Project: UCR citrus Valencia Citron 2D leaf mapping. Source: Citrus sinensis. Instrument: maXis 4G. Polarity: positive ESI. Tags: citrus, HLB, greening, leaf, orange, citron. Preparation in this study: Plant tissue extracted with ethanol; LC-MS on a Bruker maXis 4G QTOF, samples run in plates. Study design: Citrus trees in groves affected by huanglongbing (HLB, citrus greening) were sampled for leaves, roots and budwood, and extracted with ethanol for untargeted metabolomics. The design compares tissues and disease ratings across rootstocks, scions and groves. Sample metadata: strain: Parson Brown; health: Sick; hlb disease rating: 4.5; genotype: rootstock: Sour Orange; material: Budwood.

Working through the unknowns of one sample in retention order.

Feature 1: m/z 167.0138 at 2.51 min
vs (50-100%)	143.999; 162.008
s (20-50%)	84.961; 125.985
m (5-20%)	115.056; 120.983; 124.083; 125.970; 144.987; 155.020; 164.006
Probably not a sample metabolite as such: manganese adduct ion, MnC6H10NO+. Estimated probability 0.63.

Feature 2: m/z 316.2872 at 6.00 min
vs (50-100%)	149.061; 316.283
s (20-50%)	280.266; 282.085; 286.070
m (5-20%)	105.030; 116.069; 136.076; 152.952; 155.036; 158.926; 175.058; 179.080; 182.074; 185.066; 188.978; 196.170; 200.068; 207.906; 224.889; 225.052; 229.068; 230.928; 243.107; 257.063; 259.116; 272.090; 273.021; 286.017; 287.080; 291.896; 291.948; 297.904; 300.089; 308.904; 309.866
Losses from the precursor: 2 H2O to 280.266. Tentative composition C18H38NO3+. A better scan would help confirm this.

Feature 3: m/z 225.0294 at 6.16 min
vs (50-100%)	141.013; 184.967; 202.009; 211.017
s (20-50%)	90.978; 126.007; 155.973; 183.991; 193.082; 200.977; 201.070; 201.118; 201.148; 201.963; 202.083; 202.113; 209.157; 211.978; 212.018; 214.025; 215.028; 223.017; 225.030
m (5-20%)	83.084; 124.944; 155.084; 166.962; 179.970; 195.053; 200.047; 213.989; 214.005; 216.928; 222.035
Losses from the precursor: C2H7N to 179.970. Formula: undetermined. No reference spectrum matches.

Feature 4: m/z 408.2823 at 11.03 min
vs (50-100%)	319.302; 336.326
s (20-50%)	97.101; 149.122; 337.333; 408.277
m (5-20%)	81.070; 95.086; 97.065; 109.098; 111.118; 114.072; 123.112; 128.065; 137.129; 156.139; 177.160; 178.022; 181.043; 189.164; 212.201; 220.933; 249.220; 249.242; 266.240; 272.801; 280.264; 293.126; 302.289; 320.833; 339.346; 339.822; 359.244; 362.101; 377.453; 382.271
Low-mass fragments fit 97.101 C7H13+, 95.086 C7H11+, 81.070 C6H9+. Formula: undetermined. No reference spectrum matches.

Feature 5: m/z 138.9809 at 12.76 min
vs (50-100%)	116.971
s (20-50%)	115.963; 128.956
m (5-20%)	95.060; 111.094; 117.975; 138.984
Likely inorganic or metal-containing ion. Estimated probability 0.80.
